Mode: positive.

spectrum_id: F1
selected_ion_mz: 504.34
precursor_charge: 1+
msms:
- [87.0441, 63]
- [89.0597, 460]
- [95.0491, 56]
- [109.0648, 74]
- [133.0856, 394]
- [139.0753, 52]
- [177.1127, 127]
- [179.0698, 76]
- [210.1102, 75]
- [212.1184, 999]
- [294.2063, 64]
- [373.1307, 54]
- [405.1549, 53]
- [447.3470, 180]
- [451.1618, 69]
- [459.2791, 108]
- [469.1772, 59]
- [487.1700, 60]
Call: By mass alone: 89.0597 C4H9O2+, 87.0441 C4H7O2+. Commonly read as 89.0597 (polyethylene glycol unit), though other structures fit. tR 246 s.

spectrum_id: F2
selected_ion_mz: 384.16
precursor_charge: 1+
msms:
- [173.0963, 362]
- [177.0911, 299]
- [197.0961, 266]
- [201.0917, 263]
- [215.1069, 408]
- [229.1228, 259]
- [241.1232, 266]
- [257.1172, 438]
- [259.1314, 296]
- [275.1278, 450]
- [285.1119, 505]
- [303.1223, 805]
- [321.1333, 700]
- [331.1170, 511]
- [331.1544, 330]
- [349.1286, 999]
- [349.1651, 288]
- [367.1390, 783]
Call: No confident match or formula. tR 246 s.

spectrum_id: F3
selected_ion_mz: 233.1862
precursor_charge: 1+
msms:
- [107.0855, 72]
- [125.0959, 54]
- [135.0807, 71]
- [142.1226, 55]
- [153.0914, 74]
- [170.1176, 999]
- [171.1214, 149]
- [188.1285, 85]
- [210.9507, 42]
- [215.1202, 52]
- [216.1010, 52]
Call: Not annotated. tR 247 s.

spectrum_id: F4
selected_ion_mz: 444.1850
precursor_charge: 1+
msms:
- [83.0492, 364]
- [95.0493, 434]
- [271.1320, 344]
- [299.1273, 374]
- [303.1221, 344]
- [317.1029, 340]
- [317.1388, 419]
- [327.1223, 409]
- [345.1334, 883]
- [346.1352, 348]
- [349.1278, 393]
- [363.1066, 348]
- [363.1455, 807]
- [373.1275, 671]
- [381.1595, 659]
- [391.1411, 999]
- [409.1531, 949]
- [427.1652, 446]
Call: Not annotated. tR 247 s.

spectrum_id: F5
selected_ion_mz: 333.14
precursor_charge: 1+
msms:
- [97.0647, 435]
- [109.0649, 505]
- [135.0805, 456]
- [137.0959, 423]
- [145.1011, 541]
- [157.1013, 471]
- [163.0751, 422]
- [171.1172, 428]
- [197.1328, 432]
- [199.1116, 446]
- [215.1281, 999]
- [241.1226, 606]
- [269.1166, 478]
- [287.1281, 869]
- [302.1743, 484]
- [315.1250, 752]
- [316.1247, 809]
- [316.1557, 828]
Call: Reads as calcium adduct ion (CaC14H29O4S+). tR 251 s.

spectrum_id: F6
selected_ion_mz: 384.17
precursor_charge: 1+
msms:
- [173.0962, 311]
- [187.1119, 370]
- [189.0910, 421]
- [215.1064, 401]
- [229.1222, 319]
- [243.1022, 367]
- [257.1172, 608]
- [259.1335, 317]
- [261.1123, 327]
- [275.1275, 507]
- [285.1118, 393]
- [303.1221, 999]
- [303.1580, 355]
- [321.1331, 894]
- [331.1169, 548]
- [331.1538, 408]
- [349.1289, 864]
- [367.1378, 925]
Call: Reads as calcium adduct ion (CaC18H29N2O3Na+). tR 252 s.

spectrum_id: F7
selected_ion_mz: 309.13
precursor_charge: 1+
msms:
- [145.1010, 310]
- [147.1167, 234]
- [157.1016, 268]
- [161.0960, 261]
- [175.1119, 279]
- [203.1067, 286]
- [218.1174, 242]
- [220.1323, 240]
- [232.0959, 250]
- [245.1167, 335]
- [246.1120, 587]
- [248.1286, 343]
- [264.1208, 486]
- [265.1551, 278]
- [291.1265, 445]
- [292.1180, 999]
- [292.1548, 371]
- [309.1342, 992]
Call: By mass alone: 157.1016 C12H13+, 147.1167 C11H15+, 145.1010 C11H13+. tR 252 s.

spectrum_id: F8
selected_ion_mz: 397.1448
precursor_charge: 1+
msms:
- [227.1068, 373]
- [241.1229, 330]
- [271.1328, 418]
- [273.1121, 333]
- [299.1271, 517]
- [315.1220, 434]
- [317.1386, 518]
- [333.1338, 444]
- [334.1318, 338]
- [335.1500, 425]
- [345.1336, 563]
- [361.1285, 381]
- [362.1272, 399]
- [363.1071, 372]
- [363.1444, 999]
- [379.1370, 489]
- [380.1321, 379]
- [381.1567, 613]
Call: Reads as metal adduct ion. tR 253 s.

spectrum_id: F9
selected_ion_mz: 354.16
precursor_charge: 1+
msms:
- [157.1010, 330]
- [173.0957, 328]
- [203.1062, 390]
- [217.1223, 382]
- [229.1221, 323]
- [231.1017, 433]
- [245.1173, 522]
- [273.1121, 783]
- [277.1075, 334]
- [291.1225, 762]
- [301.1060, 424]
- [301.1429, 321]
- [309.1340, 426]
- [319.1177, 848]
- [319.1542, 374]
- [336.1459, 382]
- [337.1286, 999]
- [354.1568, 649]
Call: Reads as calcium adduct ion (CaC11H30N4O4S+). tR 254 s.

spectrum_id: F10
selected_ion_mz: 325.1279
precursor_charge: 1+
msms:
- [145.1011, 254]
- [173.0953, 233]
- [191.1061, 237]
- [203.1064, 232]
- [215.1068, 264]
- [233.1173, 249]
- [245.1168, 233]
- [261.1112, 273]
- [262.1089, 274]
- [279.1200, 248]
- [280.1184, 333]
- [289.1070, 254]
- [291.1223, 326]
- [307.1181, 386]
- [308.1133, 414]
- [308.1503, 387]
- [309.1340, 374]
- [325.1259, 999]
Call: Reads as calcium adduct ion (CaC13H26O5Na+). tR 254 s.

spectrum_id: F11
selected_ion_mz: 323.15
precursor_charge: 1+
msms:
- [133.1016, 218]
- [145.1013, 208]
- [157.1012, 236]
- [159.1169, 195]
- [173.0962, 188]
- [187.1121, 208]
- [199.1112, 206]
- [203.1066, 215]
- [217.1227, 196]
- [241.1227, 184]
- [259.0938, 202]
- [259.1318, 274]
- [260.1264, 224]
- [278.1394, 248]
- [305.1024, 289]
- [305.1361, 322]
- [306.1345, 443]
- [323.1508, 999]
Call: Reads as calcium adduct ion (CaC14H28O4Na+). tR 254 s.

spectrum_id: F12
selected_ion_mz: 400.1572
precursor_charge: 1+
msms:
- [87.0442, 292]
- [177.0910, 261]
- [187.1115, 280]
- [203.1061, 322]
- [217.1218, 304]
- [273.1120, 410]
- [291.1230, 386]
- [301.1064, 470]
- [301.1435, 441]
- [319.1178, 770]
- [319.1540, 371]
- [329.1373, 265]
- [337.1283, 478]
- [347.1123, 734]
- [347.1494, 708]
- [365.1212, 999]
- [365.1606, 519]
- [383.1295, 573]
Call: By mass alone: 87.0442 C4H7O2+. tR 255 s.

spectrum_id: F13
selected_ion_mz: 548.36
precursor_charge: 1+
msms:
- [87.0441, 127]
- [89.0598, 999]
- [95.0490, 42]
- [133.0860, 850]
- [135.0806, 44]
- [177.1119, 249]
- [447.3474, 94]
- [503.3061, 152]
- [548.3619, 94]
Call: By mass alone: 89.0598 C4H9O2+, 87.0441 C4H7O2+. Commonly read as 89.0598 (polyethylene glycol unit), though other structures fit. tR 256 s.

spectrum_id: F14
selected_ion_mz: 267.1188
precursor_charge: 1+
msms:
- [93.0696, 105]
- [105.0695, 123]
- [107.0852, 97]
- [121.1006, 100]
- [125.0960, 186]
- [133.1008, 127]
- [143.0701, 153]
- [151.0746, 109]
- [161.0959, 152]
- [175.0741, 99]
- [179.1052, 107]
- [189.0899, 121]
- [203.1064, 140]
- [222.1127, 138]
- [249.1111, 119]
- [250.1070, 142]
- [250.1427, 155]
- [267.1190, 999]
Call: By mass alone: 107.0852 C8H11+, 105.0695 C8H9+, 93.0696 C7H9+. tR 257 s.

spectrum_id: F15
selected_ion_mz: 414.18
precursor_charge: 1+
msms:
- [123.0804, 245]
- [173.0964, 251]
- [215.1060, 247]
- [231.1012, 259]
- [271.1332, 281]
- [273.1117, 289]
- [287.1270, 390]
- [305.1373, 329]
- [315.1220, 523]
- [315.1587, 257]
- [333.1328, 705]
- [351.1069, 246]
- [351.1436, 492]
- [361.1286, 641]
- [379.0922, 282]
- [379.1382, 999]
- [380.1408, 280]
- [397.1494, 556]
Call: Reads as metal adduct ion. tR 257 s.

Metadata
Source given for the study: environmental samples
Mass spectrometer: Q Exactive
Preparation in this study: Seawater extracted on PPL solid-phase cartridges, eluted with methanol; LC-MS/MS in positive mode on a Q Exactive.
Method: positive mode
Extract: PPL solid-phase extraction
Material: seawater dissolved organic matter
Study: Marine DOM Hawaii K-Bay Survey
MassIVE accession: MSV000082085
